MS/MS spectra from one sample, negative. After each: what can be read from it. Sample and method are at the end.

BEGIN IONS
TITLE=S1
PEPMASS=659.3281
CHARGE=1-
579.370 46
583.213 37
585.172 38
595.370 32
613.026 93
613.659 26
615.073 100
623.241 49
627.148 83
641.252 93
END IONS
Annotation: Tentative composition C32H51O14-. Another ion of the same compound would help confirm this. Much of the strong signal is not assigned to this ion. tR 69.8 min. Energy setting: 35.

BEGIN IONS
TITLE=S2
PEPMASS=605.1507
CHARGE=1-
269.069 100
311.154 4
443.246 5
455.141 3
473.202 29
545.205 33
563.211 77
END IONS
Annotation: Tentative composition C28H29O15-. A better scan would help confirm this. Much of the strong signal is not assigned to this ion. tR 69.9 min. Energy setting: 35.

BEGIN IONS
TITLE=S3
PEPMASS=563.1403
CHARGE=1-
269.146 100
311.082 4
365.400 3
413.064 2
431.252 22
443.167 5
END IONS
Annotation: Composition C26H27O14-; not identified further. A better scan would help confirm this. Much of the strong signal is not assigned to this ion. tR 70.0 min. Energy setting: 35.

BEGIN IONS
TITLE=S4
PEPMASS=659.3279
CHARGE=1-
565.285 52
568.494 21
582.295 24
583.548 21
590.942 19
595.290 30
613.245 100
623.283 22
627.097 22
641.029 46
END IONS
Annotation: Tentative composition C32H51O14-. Much of the strong signal is not assigned to this ion. tR 70.2 min. Energy setting: 35.

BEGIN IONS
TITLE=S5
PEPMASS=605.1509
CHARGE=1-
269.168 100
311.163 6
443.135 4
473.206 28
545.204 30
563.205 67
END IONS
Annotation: Tentative composition C28H29O15-. A better scan would help confirm this. Much of the strong signal is not assigned to this ion. tR 70.4 min. Energy setting: 35.

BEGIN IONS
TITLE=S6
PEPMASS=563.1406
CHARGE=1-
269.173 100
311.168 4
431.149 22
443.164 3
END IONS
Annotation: Tentative composition C26H27O14-. A better scan would help confirm this. tR 70.5 min. Energy setting: 35.

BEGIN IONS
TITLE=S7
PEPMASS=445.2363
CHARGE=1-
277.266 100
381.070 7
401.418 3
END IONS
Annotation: Tentative formulas, best first: C22H38O7P- 0.68. Top candidate: [M-H]- of C22H39O7P. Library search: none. tR 70.8 min. Energy setting: 35.

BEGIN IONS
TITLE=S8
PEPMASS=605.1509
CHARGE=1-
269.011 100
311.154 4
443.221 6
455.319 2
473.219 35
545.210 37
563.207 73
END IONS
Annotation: Tentative composition C28H29O15-. A better scan would help confirm this. Much of the strong signal is not assigned to this ion. tR 70.9 min. Energy setting: 35.

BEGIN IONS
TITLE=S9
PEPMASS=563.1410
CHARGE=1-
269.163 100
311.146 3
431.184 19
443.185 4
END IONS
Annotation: Composition C26H27O14-; not identified further. A better scan would help confirm this. tR 71.0 min. Energy setting: 35.

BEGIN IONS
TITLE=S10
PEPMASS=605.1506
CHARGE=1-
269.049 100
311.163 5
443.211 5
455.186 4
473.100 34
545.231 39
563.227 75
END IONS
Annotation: Tentative composition C28H29O15-. A better scan would help confirm this. Much of the strong signal is not assigned to this ion. tR 71.3 min. Energy setting: 35.

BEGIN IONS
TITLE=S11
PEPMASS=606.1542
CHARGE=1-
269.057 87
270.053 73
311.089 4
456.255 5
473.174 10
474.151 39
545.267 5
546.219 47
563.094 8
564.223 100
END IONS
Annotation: Tentative composition C28H29O15-. The selected precursor is its M+1 isotope peak. tR 71.4 min. Energy setting: 35.

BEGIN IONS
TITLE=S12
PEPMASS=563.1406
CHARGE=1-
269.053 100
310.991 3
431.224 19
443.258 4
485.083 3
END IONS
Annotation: Tentative composition C26H27O14-. (p = 0.58). tR 71.5 min. Energy setting: 35.
Structure candidates for C26H28O14 [M-H]-, most likely first: Schaftoside, O=c1cc(-c2ccc(O)cc2)oc2c(C3OCC(O)C(O)C3O)c(O)c(C3OC(CO)C(O)C(O)C3O)c(O)c12 0.15; other 0.85
Peak formulas, by exact mass: 269.053 C8H13O10-

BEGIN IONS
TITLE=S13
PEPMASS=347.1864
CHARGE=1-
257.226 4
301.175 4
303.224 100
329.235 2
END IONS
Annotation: Composition C20H27O5-; not identified further. A better scan would help confirm this. Much of the strong signal is not assigned to this ion. tR 71.7 min. Energy setting: 35.

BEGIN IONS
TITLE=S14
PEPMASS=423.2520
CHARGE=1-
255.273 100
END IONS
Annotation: Tentative composition C20H40O7P-. A better scan would help confirm this. Much of the strong signal is not assigned to this ion. tR 72.0 min. Energy setting: 35.

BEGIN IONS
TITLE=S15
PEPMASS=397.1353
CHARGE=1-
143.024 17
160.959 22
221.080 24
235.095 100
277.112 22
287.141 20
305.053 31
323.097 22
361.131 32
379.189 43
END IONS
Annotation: Tentative composition C15H25O12-. A better scan would help confirm this. Much of the strong signal is not assigned to this ion. tR 72.0 min. Energy setting: 35.

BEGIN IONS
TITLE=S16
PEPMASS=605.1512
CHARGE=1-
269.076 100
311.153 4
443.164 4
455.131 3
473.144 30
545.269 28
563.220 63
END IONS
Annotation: Tentative composition C28H29O15-. Much of the strong signal is not assigned to this ion. tR 72.2 min. Energy setting: 35.

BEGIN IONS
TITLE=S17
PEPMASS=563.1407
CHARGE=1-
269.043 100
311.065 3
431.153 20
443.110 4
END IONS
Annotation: Tentative composition C26H27O14-. A better scan would help confirm this. tR 72.2 min. Energy setting: 35.

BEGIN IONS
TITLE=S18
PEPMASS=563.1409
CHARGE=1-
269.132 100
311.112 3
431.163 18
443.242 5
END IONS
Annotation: Ion C26H27O14-, likely [M-H]- of C26H28O14; structure open. A better scan would help confirm this. (p = 0.74). tR 72.8 min. Energy setting: 35.
Structure candidates for C26H28O14 [M-H]-, most likely first: Apiin, O=c1cc(-c2ccc(O)cc2)oc2cc(OC3OC(CO)C(O)C(O)C3OC3OCC(O)(CO)C3O)cc(O)c12 0.30; O=c1cc(-c2ccc(O)cc2)oc2cc(OC3OC(CO)C(OC4OCC(O)(CO)C4O)C(O)C3O)cc(O)c12 0.05; O=c1cc(-c2ccc(OC3OC(CO)C(OC4OC(CO)C(O)C4O)C(O)C3O)cc2)oc2cc(O)cc(O)c12 0.03; O=c1cc(-c2ccc(O)cc2)oc2cc(OC3OC(CO)C(O)C(O)C3OC3OCC(O)C(O)C3O)cc(O)c12 0.03; lucidin 3-O-beta-primveroside, O=C1c2ccccc2C(=O)c2c1cc(OC1OC(COC3OCC(O)C(O)C3O)C(O)C(O)C1O)c(CO)c2O 0.03; other 0.56
Peak formulas, by exact mass: 269.132 C21H17-

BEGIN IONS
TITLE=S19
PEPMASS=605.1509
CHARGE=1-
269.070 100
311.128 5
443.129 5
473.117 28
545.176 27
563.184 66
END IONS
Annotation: Tentative composition C28H29O15-. A better scan would help confirm this. Much of the strong signal is not assigned to this ion. tR 72.8 min. Energy setting: 35.

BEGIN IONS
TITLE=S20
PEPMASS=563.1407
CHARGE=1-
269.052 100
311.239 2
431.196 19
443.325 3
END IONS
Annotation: Ion C26H27O14-, likely [M-H]- of C26H28O14; structure open. (p = 0.74). tR 73.2 min. Energy setting: 35.
Structure candidates for C26H28O14 [M-H]-, most likely first: Apiin, O=c1cc(-c2ccc(O)cc2)oc2cc(OC3OC(CO)C(O)C(O)C3OC3OCC(O)(CO)C3O)cc(O)c12 0.26; O=c1cc(-c2ccc(O)cc2)oc2cc(OC3OC(CO)C(OC4OCC(O)(CO)C4O)C(O)C3O)cc(O)c12 0.06; O=c1cc(-c2ccc(OC3OC(CO)C(OC4OC(CO)C(O)C4O)C(O)C3O)cc2)oc2cc(O)cc(O)c12 0.05; O=c1cc(-c2ccc(O)cc2)oc2cc(OC3OC(CO)C(O)C(O)C3OC3OCC(O)C(O)C3O)cc(O)c12 0.04; lucidin 3-O-beta-primveroside, O=C1c2ccccc2C(=O)c2c1cc(OC1OC(COC3OCC(O)C(O)C3O)C(O)C(O)C1O)c(CO)c2O 0.03; other 0.56
Peak formulas, by exact mass: 269.052 C8H13O10-

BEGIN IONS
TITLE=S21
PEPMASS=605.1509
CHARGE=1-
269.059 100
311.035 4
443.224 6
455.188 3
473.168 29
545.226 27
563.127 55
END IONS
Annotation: Tentative composition C28H29O15-. A better scan would help confirm this. Much of the strong signal is not assigned to this ion. tR 73.2 min. Energy setting: 35.

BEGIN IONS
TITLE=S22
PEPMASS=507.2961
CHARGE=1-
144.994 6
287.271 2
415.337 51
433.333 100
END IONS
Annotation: Tentative composition C28H43O8-. A better scan would help confirm this. Much of the strong signal is not assigned to this ion. tR 73.2 min. Energy setting: 35.

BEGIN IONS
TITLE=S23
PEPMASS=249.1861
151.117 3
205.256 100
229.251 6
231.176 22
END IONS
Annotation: Tentative composition C16H25O2-. A better scan would help confirm this. Much of the strong signal is not assigned to this ion. tR 73.3 min. Energy setting: 35.

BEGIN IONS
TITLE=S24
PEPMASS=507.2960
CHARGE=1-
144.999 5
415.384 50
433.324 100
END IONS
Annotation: Tentative composition C28H43O8-. A better scan would help confirm this. Much of the strong signal is not assigned to this ion. tR 73.3 min. Energy setting: 35.

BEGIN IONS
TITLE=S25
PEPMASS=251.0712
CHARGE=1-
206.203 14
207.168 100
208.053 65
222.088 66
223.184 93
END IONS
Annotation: Tentative composition C16H11O3-. tR 73.7 min. Energy setting: 35.

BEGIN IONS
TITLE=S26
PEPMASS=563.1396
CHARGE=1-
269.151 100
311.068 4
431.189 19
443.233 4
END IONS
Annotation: Tentative composition C26H27O14-. A better scan would help confirm this. Much of the strong signal is not assigned to this ion. tR 73.7 min. Energy setting: 35.

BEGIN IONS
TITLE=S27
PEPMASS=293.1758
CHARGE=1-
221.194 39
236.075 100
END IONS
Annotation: Tentative composition C17H25O4-. Much of the strong signal is not assigned to this ion. tR 73.9 min. Energy setting: 35.

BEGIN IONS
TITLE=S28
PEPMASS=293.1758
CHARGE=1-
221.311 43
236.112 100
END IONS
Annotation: Tentative composition C17H25O4-. A better scan would help confirm this. Much of the strong signal is not assigned to this ion. tR 73.9 min. Energy setting: 35.

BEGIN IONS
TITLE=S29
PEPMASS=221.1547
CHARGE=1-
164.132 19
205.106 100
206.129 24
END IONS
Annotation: Tentative composition C14H21O2-. A better scan would help confirm this. Much of the strong signal is not assigned to this ion. tR 74.0 min. Energy setting: 35.

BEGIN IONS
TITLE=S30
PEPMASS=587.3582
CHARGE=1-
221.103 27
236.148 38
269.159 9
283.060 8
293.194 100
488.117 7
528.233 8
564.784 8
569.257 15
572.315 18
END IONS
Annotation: Tentative composition C34H51O8-. A better scan would help confirm this. tR 74.0 min. Energy setting: 35.

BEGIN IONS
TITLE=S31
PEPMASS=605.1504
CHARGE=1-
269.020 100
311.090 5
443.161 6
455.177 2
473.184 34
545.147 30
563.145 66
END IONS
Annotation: Tentative composition C28H29O15-. A better scan would help confirm this. tR 74.1 min. Energy setting: 35.

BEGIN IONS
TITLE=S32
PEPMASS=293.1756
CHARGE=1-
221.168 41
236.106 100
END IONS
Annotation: Composition C17H25O4-; not identified further. (p = 0.92). tR 74.2 min. Energy setting: 35.
Peak formulas, by exact mass: 236.106 C13H16O4-•

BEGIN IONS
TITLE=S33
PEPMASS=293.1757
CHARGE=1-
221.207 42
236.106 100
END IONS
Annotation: Composition C17H25O4-; not identified further. (p = 0.95). tR 74.3 min. Energy setting: 35.
Peak formulas, by exact mass: 236.106 C13H16O4-•

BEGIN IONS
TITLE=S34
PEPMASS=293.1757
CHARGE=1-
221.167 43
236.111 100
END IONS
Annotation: Tentative composition C17H25O4-. Much of the strong signal is not assigned to this ion. tR 74.3 min. Energy setting: 35.

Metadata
Listed for the study as a whole: Petroselinum crispum, blank sample
Acquired on: LTQ-FT (Thermo Fisher Scientific)
Run details: tissue: shoot; treatment: greenhouse grown, 15N labeled; cultivar: Paramount
Dataset: LC-MS analysis of parsley
Accession: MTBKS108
